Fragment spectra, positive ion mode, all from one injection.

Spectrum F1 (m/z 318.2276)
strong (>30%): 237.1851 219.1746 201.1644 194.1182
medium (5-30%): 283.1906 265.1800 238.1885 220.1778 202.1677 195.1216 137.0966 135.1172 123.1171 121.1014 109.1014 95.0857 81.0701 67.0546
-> C16H32NO5+; most likely C16H28O5 as [M+NH4]+. No structure assigned. Class: Fatty Acyls. Elutes at 4.1 min.
Annotated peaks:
  67.0546: C5H7+
  81.0701: C6H9+
  95.0857: C7H11+
  109.1014: C8H13+
  121.1014: C9H13+
  123.1171: C9H15+
  135.1172: C10H15+
  137.0966: C9H13O+
  201.1644: C15H21+
  219.1746: C15H23O+ loss of CH9NO4
  237.1851: C15H25O2+ loss of CH7NO3
  265.1800: C16H25O3+ loss of 2 H2O + NH3
  283.1906: C16H27O4+ loss of H2O + NH3

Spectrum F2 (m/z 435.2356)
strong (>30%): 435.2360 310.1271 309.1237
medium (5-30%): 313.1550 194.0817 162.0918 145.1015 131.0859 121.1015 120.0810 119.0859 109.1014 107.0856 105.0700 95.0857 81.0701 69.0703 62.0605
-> Small ions: 145.1015 C11H13+, 131.0859 C10H11+, 121.1015 C9H13+, 120.0810 C8H10N+, 119.0859 C9H11+, 109.1014 C8H13+, 107.0856 C8H11+, 105.0700 C8H9+, 95.0857 C7H11+, 81.0701 C6H9+, 69.0703 C5H9+, 62.0605 C2H8NO+. Possible markers: 120.0810 (phenylalanine immonium). Elutes at 4.1 min.

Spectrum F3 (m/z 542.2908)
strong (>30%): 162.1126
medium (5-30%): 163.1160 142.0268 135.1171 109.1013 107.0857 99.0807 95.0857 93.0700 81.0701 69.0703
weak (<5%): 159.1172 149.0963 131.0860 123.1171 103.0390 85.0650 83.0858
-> Tentative formulas, best first: C34H40NO5+ (score 0.65, explains 92%); C26H44N3O7S+ (score 0.10, explains 100%). Under C34H40NO5+: peaks explained: 162.1126 C7H16NO3+, 159.1172 C12H15+, 149.0963 C10H13O+, 135.1171 C10H15+, 131.0860 C10H11+, 123.1171 C9H15+, 109.1013 C8H13+, 107.0857 C8H11+, 103.0390 C4H7O3+, 99.0807 C6H11O+, 95.0857 C7H11+, 93.0700 C7H9+, 85.0650 C5H9O+, 83.0858 C6H11+, 81.0701 C6H9+, 69.0703 C5H9+. Elutes at 4.2 min.

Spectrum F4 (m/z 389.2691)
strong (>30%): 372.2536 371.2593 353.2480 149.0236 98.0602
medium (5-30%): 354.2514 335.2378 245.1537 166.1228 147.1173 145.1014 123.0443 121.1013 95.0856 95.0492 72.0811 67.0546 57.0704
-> C24H37O4+; most likely C24H36O4 as [M+H]+. No structure assigned. Class: Steroids and steroid derivatives. Elutes at 4.2 min.
Annotated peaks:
  57.0704: C4H9+
  67.0546: C5H7+
  95.0492: C6H7O+
  95.0856: C7H11+
  121.1013: C9H13+
  123.0443: C7H7O2+
  145.1014: C11H13+
  147.1173: C11H15+
  149.0236: C8H5O3+
  245.1537: C16H21O2+
  335.2378: C24H31O+ loss of 3 H2O
  353.2480: C24H33O2+ loss of 2 H2O
  371.2593: C24H35O3+ loss of H2O
Candidates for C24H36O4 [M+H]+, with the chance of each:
  3,12-Diketocholanic acid, CC(CCC(=O)O)C1CCC2C3CCC4CC(=O)CCC4(C)C3CC(=O)C12C: 17%
  CC1(O)CCC2(C)C(CCC3C2CCC2(C)C(C4=COC(=O)C4)CCC32O)C1: 7%
  3beta-Hydroxy-11-oxo-5beta-chol-8-en-24-oic Acid, CC(CCC(=O)O)C1CCC2C3=C(C(=O)CC21C)C1(C)CCC(O)CC1CC3: 6%
  C=C1C=C(C2C(O)CC3(O)C4CCC5CC(O)CCC5(C)C4CCC23C)CO1: 5%
  C=C1C=C(C2CCC3(O)C4CCC5CC(O)CCC5(C)C4CC(O)C23C)CO1: 3%
  none of these: 62%

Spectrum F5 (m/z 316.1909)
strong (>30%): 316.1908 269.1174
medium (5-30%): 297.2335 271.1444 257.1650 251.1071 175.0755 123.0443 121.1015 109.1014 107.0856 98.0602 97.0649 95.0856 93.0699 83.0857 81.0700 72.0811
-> Ion formula C19H26NO3+; adduct and structure open. This scan alone may not settle the call. Elutes at 4.2 min.

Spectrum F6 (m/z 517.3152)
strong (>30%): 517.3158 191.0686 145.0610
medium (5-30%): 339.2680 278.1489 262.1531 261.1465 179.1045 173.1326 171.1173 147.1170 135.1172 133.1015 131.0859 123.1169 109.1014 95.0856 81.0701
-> Small ions: 173.1326 C13H17+, 171.1173 C13H15+, 147.1170 C11H15+, 145.0610 C5H9N2O3+, 135.1172 C10H15+, 133.1015 C10H13+, 131.0859 C10H11+, 123.1169 C9H15+, 109.1014 C8H13+, 95.0856 C7H11+, 81.0701 C6H9+. Elutes at 4.2 min.

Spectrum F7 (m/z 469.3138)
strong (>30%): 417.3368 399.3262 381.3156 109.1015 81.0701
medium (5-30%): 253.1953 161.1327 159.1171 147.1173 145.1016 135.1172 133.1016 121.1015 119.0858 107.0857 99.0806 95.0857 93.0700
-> Small ions: 161.1327 C12H17+, 159.1171 C12H15+, 147.1173 C11H15+, 145.1016 C11H13+, 135.1172 C10H15+, 133.1016 C10H13+, 121.1015 C9H13+, 119.0858 C9H11+, 109.1015 C8H13+, 107.0857 C8H11+, 99.0806 C6H11O+, 95.0857 C7H11+, 93.0700 C7H9+, 81.0701 C6H9+. Elutes at 4.3 min.

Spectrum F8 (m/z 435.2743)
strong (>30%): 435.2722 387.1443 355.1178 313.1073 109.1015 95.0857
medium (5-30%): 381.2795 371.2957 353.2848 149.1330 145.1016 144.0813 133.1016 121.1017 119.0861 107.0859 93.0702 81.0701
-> Ion formula probably C25H39O6+. Elutes at 4.4 min.
Annotated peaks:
  81.0701: C6H9+
  93.0702: C7H9+
  95.0857: C7H11+
  107.0859: C8H11+
  109.1015: C8H13+
  119.0861: C9H11+
  121.1017: C9H13+
  133.1016: C10H13+
  145.1016: C11H13+
  149.1330: C11H17+
  435.2722: C25H39O6+ precursor

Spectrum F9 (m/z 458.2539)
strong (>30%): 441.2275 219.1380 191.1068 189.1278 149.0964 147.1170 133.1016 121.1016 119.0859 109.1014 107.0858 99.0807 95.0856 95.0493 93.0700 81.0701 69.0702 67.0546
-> C26H36NO6+; most likely C26H32O6 as [M+NH4]+. No structure assigned. Elutes at 4.4 min.
Annotated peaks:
  67.0546: C5H7+
  69.0702: C5H9+
  81.0701: C6H9+
  93.0700: C7H9+
  95.0493: C6H7O+
  95.0856: C7H11+
  99.0807: C6H11O+
  107.0858: C8H11+
  109.1014: C8H13+
  119.0859: C9H11+
  121.1016: C9H13+
  133.1016: C10H13+
  147.1170: C11H15+
  149.0964: C10H13O+
  189.1278: C13H17O+
  191.1068: C12H15O2+
  219.1380: C14H19O2+
  441.2275: C26H33O6+ loss of NH3

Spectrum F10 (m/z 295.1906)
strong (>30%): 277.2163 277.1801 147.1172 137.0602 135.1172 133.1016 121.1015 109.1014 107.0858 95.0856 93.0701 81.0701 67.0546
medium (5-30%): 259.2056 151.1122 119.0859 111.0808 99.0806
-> C17H27O4+; most likely C17H26O4 as [M+H]+. No structure assigned. Elutes at 4.4 min.
Annotated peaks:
  67.0546: C5H7+
  81.0701: C6H9+
  93.0701: C7H9+
  95.0856: C7H11+
  99.0806: C6H11O+
  107.0858: C8H11+
  109.1014: C8H13+
  111.0808: C7H11O+
  119.0859: C9H11+
  121.1015: C9H13+
  133.1016: C10H13+
  135.1172: C10H15+
  137.0602: C8H9O2+
  147.1172: C11H15+
  151.1122: C10H15O+
  277.1801: C17H25O3+ loss of H2O

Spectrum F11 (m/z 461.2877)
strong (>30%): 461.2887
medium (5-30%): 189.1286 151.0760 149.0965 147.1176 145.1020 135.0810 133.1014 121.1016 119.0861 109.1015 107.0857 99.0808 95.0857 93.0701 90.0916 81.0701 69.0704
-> C25H42NaO6+; most likely C25H42O6 as [M+Na]+. No structure assigned. Elutes at 4.4 min.
Annotated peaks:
  69.0704: C5H9+
  81.0701: C6H9+
  93.0701: C7H9+
  95.0857: C7H11+
  99.0808: C6H11O+
  107.0857: C8H11+
  109.1015: C8H13+
  119.0861: C9H11+
  121.1016: C9H13+
  133.1014: C10H13+
  135.0810: C9H11O+
  145.1020: C11H13+
  147.1176: C11H15+
  149.0965: C10H13O+
  151.0760: C9H11O2+
  189.1286: C13H17O+
  461.2887: C25H42NaO6+ precursor

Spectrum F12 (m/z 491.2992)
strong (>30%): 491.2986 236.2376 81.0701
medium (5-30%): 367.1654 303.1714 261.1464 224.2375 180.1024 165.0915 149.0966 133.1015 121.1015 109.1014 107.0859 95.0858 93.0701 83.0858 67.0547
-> Small ions: 165.0915 C10H13O2+, 149.0966 C10H13O+, 133.1015 C10H13+, 121.1015 C9H13+, 109.1014 C8H13+, 107.0859 C8H11+, 95.0858 C7H11+, 93.0701 C7H9+, 83.0858 C6H11+, 81.0701 C6H9+, 67.0547 C5H7+. Elutes at 4.4 min.

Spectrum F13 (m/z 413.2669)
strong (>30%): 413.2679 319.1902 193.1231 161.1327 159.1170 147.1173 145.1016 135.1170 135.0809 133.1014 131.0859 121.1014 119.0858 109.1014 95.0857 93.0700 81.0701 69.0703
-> Ion formula probably C24H38NaO4+. Elutes at 4.5 min.
Annotated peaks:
  69.0703: C5H9+
  81.0701: C6H9+
  93.0700: C7H9+
  95.0857: C7H11+
  109.1014: C8H13+
  119.0858: C9H11+
  121.1014: C9H13+
  131.0859: C10H11+
  133.1014: C10H13+
  135.0809: C9H11O+
  135.1170: C10H15+
  145.1016: C11H13+
  147.1173: C11H15+
  159.1170: C12H15+
  161.1327: C12H17+
  193.1231: C12H17O2+
  319.1902: C19H27O4+ loss of C5H11Na
  413.2679: C24H38NaO4+ precursor
Candidates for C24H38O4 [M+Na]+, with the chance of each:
  3a,7k-chenodeoxy-cholic-acid, CC(CCC(=O)O)C1CCC2C3C(=O)CC4CC(O)CCC4(C)C3CCC12C: 7%
  Apocholic acid, CC(CCC(=O)O)C1CCC2=C3CCC4CC(O)CCC4(C)C3CC(O)C21C: 4%
  none of these: 89%

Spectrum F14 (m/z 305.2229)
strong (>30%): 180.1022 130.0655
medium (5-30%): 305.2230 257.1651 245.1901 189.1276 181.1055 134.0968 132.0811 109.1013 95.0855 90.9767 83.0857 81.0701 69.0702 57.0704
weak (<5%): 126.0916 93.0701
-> Small ions: 134.0968 C9H12N+, 132.0811 C9H10N+, 130.0655 C9H8N+, 109.1013 C8H13+, 95.0855 C7H11+, 83.0857 C6H11+, 81.0701 C6H9+, 69.0702 C5H9+, 57.0704 C4H9+. Possible markers: 130.0655 (indole methylene). Tentative formulas, best first: C18H29N2O2+ (score 0.34, explains 88%). Elutes at 4.5 min.

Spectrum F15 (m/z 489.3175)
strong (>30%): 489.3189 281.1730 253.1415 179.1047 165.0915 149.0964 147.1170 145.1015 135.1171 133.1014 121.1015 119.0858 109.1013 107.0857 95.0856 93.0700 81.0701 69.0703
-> Small ions: 165.0915 C10H13O2+, 149.0964 C10H13O+, 147.1170 C11H15+, 145.1015 C11H13+, 135.1171 C10H15+, 133.1014 C10H13+, 121.1015 C9H13+, 119.0858 C9H11+, 109.1013 C8H13+, 107.0857 C8H11+, 95.0856 C7H11+, 93.0700 C7H9+, 81.0701 C6H9+, 69.0703 C5H9+. Elutes at 4.5 min.

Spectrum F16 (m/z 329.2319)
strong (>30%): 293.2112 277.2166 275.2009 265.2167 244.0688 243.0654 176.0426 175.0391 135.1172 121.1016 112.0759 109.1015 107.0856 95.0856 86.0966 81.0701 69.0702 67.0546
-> Neutral losses: 2 H2O to 293.2112, 3 H2O to 275.2009, CH2O2 + H2O to 265.2167. Small ions: 135.1172 C10H15+, 121.1016 C9H13+, 112.0759 C6H10NO+, 109.1015 C8H13+, 107.0856 C8H11+, 95.0856 C7H11+, 86.0966 C5H12N+, 81.0701 C6H9+, 69.0702 C5H9+, 67.0546 C5H7+. Possible markers: 86.0966 (leucine or isoleucine immonium). Elutes at 4.5 min.

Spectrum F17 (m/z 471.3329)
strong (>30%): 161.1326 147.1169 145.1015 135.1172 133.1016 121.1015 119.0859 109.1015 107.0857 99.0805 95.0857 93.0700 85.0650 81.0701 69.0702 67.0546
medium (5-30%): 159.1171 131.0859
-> Tentative formulas, best first: C26H47O7+ (score 0.63, explains 100%). The first would be C26H46O7 as [M+H]+. Under C26H47O7+: peaks explained: 161.1326 C12H17+, 159.1171 C12H15+, 147.1169 C11H15+, 145.1015 C11H13+, 135.1172 C10H15+, 133.1016 C10H13+, 131.0859 C10H11+, 121.1015 C9H13+, 119.0859 C9H11+, 109.1015 C8H13+, 107.0857 C8H11+, 99.0805 C6H11O+, 95.0857 C7H11+, 93.0700 C7H9+, 85.0650 C5H9O+, 81.0701 C6H9+, 69.0702 C5H9+, 67.0546 C5H7+. Elutes at 4.6 min.

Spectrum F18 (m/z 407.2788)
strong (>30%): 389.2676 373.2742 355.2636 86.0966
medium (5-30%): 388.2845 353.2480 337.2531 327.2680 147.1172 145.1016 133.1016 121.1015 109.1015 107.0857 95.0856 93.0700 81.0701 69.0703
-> Neutral losses: H2O to 389.2676, 3 H2O to 353.2480. Small ions: 147.1172 C11H15+, 145.1016 C11H13+, 133.1016 C10H13+, 121.1015 C9H13+, 109.1015 C8H13+, 107.0857 C8H11+, 95.0856 C7H11+, 93.0700 C7H9+, 86.0966 C5H12N+, 81.0701 C6H9+, 69.0703 C5H9+. Possible markers: 86.0966 (leucine or isoleucine immonium). Elutes at 4.6 min.

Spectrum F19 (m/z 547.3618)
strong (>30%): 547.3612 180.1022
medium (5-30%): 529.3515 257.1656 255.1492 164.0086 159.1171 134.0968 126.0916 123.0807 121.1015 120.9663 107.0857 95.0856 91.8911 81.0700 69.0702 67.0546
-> Neutral losses: H2O to 529.3515. Small ions: 159.1171 C12H15+, 134.0968 C9H12N+, 126.0916 C7H12NO+, 123.0807 C8H11O+, 121.1015 C9H13+, 107.0857 C8H11+, 95.0856 C7H11+, 81.0700 C6H9+, 69.0702 C5H9+, 67.0546 C5H7+. Elutes at 4.7 min.

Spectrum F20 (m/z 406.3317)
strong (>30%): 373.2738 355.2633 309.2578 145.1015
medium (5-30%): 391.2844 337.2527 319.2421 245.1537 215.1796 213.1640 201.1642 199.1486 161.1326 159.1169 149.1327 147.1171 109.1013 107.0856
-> Ion formula probably C25H44NO3+. Elutes at 4.7 min.
Annotated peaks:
  107.0856: C8H11+
  109.1013: C8H13+
  145.1015: C11H13+
  147.1171: C11H15+
  149.1327: C11H17+
  159.1169: C12H15+
  161.1326: C12H17+
  199.1486: C15H19+
  201.1642: C15H21+
  213.1640: C16H21+
  215.1796: C16H23+
  309.2578: C23H33+ loss of C2H11NO3

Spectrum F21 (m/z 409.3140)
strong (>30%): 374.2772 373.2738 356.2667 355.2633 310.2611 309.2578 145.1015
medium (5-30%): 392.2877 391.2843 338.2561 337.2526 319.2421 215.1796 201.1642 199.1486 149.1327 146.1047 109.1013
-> Likely 12-Ketolithocholic acid, CC(CCC(=O)O)C1CCC2C3CCC4CC(O)CCC4(C)C3CC(=O)C12C or a close isomer (C24H38O4, [M+NH4]+). Class: Steroids and steroid derivatives. The selected precursor is its M+1 isotope peak. Elutes at 4.7 min.

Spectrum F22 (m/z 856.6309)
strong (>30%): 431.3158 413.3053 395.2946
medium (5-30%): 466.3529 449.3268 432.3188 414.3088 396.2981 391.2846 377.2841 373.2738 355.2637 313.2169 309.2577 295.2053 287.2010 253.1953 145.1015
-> Small ions: 145.1015 C11H13+. Elutes at 4.7 min.

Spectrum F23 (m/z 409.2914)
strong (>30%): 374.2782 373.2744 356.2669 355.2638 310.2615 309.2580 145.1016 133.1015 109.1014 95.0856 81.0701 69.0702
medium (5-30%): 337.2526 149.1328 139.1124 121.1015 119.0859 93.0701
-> Small ions: 149.1328 C11H17+, 145.1016 C11H13+, 139.1124 C9H15O+, 133.1015 C10H13+, 121.1015 C9H13+, 119.0859 C9H11+, 109.1014 C8H13+, 95.0856 C7H11+, 93.0701 C7H9+, 81.0701 C6H9+, 69.0702 C5H9+. Elutes at 4.8 min.

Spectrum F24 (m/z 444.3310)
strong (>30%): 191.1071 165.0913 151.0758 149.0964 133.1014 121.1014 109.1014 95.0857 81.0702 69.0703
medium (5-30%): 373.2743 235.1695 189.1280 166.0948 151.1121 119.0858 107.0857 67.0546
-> Small ions: 151.1121 C10H15O+, 151.0758 C9H11O2+, 149.0964 C10H13O+, 133.1014 C10H13+, 121.1014 C9H13+, 119.0858 C9H11+, 109.1014 C8H13+, 107.0857 C8H11+, 95.0857 C7H11+, 81.0702 C6H9+, 69.0703 C5H9+, 67.0546 C5H7+. Tentative formulas, best first: C24H46NO6+ (score 0.47, explains 96%). Elutes at 4.9 min.

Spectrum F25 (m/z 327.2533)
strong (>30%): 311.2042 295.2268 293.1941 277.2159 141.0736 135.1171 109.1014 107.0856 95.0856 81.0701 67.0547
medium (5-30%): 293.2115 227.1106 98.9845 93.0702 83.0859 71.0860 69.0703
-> Ion formula C19H35O4+; adduct and structure open. Elutes at 4.9 min.
Annotated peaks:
  67.0547: C5H7+
  69.0703: C5H9+
  71.0860: C5H11+
  81.0701: C6H9+
  83.0859: C6H11+
  93.0702: C7H9+
  95.0856: C7H11+
  107.0856: C8H11+
  109.1014: C8H13+
  135.1171: C10H15+
  277.2159: C18H29O2+ loss of CH6O2
  293.2115: C18H29O3+ loss of CH6O
  295.2268: C18H31O3+ loss of CH4O

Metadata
Organism or sample type: Homo sapiens
Acquired on: Q Exactive
Study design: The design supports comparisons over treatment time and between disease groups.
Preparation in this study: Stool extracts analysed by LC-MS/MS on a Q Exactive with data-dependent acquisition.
Material: feces
Clinical group: ulcerative colitis
Time: week 2
Title: Untargeted Metabolomics Samples UCSD
